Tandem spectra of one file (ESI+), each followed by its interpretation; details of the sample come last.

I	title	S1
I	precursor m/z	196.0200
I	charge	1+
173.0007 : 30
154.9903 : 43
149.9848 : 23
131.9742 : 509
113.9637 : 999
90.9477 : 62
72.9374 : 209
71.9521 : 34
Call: Likely inorganic or metal-containing ion. RT 12.4 min.

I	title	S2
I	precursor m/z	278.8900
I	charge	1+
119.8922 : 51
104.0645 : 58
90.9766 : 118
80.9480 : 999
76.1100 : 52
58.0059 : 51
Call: Likely inorganic or metal-containing ion. RT 5.0 min.

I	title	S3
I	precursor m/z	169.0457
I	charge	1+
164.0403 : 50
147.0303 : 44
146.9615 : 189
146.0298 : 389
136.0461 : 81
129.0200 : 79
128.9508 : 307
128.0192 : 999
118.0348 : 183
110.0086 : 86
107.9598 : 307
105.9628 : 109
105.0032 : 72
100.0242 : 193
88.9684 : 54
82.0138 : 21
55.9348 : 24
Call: Reads as magnesium adduct ion (MgC5H9N2O3+). RT 0.2 min.

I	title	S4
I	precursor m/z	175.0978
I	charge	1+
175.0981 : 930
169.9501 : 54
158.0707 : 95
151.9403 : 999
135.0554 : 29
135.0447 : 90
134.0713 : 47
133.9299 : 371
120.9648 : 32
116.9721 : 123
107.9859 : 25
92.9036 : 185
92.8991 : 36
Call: Best ion formula, uncertain: C9H11N4+. This spectrum alone may not be enough to confirm it. Much of the strong signal is not assigned to this ion. RT 11.8 min.

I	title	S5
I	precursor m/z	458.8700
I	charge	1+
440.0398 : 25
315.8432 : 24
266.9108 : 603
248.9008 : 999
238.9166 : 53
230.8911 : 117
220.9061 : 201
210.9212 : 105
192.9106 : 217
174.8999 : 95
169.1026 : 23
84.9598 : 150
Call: Likely inorganic or metal-containing ion. RT 12.0 min.

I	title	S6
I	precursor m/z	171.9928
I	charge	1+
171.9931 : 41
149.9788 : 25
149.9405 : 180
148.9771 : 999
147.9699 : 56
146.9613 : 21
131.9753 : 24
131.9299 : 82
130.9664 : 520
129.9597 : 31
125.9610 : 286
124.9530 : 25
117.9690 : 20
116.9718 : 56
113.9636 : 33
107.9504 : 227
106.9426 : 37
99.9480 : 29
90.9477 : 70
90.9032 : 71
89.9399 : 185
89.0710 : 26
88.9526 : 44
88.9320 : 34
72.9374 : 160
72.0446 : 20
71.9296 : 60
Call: Likely inorganic or metal-containing ion. RT 12.0 min.

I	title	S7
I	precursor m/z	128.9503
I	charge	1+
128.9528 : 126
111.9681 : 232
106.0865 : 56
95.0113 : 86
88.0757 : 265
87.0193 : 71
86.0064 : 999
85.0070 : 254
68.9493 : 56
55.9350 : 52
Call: No confident match or formula. RT 7.8 min.

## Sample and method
Acquired on: Q Exactive
Study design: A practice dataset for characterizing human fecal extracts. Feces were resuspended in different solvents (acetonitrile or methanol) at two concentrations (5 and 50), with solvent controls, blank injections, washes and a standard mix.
Run details: run type: blank
Project: Fecal characterization test dataset
Keywords: feces
